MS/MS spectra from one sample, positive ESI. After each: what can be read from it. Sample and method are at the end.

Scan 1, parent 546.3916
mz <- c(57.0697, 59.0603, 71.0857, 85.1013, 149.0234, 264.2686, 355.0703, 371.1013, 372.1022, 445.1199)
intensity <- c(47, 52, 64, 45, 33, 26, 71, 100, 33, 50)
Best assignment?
Low-mass fragments fit 85.1013 C6H13+, 71.0857 C5H11+, 59.0603 C2H7N2+, 57.0697 C4H9+. No formula scored well. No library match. Observed at 15.2 min.

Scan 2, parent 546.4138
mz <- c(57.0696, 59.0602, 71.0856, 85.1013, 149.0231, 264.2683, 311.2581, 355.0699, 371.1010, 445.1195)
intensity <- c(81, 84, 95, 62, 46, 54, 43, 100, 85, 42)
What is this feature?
Low-mass fragments fit 149.0231 C8H5O3+, 85.1013 C6H13+, 71.0856 C5H11+, 59.0602 C2H7N2+, 57.0696 C4H9+. Possible markers: 149.0231 (phthalate). No formula scored well. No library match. Observed at 15.2 min.

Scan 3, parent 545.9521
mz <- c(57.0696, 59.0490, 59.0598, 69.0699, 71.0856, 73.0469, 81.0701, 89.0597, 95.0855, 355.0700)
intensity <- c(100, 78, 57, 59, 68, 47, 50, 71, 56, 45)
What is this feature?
Low-mass fragments fit 95.0855 C7H11+, 89.0597 C4H9O2+, 81.0701 C6H9+, 71.0856 C5H11+, 69.0699 C5H9+, 59.0490 C3H7O+, 57.0696 C4H9+. Possible markers: 89.0597 (polyethylene glycol unit). No formula scored well. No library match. Observed at 15.2 min.

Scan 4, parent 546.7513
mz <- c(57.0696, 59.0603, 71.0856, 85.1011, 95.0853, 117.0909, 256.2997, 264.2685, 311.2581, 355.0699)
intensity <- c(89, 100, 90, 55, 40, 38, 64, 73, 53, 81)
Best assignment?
Low-mass fragments fit 117.0909 C6H13O2+, 95.0853 C7H11+, 85.1011 C6H13+, 71.0856 C5H11+, 59.0603 C2H7N2+, 57.0696 C4H9+. No formula scored well. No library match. Observed at 15.2 min.

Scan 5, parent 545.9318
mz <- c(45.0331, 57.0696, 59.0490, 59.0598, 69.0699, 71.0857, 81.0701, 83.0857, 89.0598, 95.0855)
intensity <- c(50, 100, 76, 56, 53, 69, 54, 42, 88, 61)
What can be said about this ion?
Low-mass fragments fit 95.0855 C7H11+, 89.0598 C4H9O2+, 83.0857 C6H11+, 81.0701 C6H9+, 71.0857 C5H11+, 69.0699 C5H9+, 59.0490 C3H7O+, 57.0696 C4H9+, 45.0331 C2H5O+. Possible markers: 89.0598 (polyethylene glycol unit). No formula scored well. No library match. Observed at 15.2 min.

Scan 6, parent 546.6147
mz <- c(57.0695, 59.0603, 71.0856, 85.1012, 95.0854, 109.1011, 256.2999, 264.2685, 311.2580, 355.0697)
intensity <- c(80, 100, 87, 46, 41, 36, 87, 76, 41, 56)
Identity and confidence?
Low-mass fragments fit 109.1011 C8H13+, 95.0854 C7H11+, 85.1012 C6H13+, 71.0856 C5H11+, 59.0603 C2H7N2+, 57.0695 C4H9+. No formula scored well. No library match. Observed at 15.2 min.

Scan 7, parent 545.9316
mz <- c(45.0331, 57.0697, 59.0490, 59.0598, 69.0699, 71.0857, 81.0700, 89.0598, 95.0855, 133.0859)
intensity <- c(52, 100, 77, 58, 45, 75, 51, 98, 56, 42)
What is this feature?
Low-mass fragments fit 95.0855 C7H11+, 89.0598 C4H9O2+, 81.0700 C6H9+, 71.0857 C5H11+, 69.0699 C5H9+, 59.0490 C3H7O+, 57.0697 C4H9+, 45.0331 C2H5O+. Possible markers: 89.0598 (polyethylene glycol unit). No formula scored well. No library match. Observed at 15.2 min.

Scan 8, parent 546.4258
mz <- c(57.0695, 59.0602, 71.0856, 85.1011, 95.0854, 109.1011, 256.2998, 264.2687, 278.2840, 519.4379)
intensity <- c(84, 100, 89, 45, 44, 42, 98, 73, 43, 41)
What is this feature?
Low-mass fragments fit 109.1011 C8H13+, 95.0854 C7H11+, 85.1011 C6H13+, 71.0856 C5H11+, 59.0602 C2H7N2+, 57.0695 C4H9+. No formula scored well. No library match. Observed at 15.2 min.

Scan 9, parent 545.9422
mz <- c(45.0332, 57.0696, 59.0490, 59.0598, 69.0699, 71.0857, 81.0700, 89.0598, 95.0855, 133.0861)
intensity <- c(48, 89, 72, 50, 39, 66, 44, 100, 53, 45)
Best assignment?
Low-mass fragments fit 95.0855 C7H11+, 89.0598 C4H9O2+, 81.0700 C6H9+, 71.0857 C5H11+, 69.0699 C5H9+, 59.0490 C3H7O+, 57.0696 C4H9+, 45.0332 C2H5O+. Possible markers: 89.0598 (polyethylene glycol unit). No formula scored well. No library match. Observed at 15.2 min.

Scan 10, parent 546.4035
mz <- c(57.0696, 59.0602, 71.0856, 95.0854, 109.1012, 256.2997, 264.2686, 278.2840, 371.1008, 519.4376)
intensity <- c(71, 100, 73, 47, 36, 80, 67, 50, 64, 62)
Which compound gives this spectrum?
Low-mass fragments fit 109.1012 C8H13+, 95.0854 C7H11+, 71.0856 C5H11+, 59.0602 C2H7N2+, 57.0696 C4H9+. No formula scored well. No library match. Observed at 15.2 min.

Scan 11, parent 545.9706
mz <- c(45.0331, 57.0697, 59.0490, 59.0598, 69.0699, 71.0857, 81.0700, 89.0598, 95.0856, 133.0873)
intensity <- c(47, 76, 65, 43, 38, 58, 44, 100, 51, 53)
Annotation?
Low-mass fragments fit 95.0856 C7H11+, 89.0598 C4H9O2+, 81.0700 C6H9+, 71.0857 C5H11+, 69.0699 C5H9+, 59.0490 C3H7O+, 57.0697 C4H9+, 45.0331 C2H5O+. Possible markers: 89.0598 (polyethylene glycol unit). No formula scored well. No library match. Observed at 15.2 min.

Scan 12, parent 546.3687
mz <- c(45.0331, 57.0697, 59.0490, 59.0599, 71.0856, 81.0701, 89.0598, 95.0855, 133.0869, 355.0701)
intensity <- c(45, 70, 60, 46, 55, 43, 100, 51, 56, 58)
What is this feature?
Low-mass fragments fit 95.0855 C7H11+, 89.0598 C4H9O2+, 81.0701 C6H9+, 71.0856 C5H11+, 59.0490 C3H7O+, 57.0697 C4H9+, 45.0331 C2H5O+. Possible markers: 89.0598 (polyethylene glycol unit). No formula scored well. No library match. Observed at 15.3 min.

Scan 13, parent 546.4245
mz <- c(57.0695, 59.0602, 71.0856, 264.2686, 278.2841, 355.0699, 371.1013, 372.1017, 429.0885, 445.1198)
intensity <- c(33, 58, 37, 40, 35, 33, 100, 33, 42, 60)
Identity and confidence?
Low-mass fragments fit 71.0856 C5H11+, 59.0602 C2H7N2+, 57.0695 C4H9+. No formula scored well. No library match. Observed at 15.3 min.

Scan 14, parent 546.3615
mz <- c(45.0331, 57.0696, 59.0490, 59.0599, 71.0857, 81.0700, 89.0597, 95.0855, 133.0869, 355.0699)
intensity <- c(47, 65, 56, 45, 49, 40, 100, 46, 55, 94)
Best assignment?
Low-mass fragments fit 95.0855 C7H11+, 89.0597 C4H9O2+, 81.0700 C6H9+, 71.0857 C5H11+, 59.0490 C3H7O+, 57.0696 C4H9+, 45.0331 C2H5O+. Possible markers: 89.0597 (polyethylene glycol unit). No formula scored well. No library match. Observed at 15.3 min.

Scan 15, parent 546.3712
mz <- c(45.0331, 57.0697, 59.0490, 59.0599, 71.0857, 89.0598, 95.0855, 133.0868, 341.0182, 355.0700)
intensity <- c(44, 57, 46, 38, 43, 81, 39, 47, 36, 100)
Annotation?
Low-mass fragments fit 95.0855 C7H11+, 89.0598 C4H9O2+, 71.0857 C5H11+, 59.0490 C3H7O+, 57.0697 C4H9+, 45.0331 C2H5O+. Possible markers: 89.0598 (polyethylene glycol unit). No formula scored well. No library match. Observed at 15.3 min.

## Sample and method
Species named by the depositors: Water
Study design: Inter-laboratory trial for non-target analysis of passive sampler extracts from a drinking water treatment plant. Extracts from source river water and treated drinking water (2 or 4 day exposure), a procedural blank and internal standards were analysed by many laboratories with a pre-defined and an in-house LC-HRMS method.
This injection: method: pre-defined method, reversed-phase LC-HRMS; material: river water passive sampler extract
Tags: Network
MassIVE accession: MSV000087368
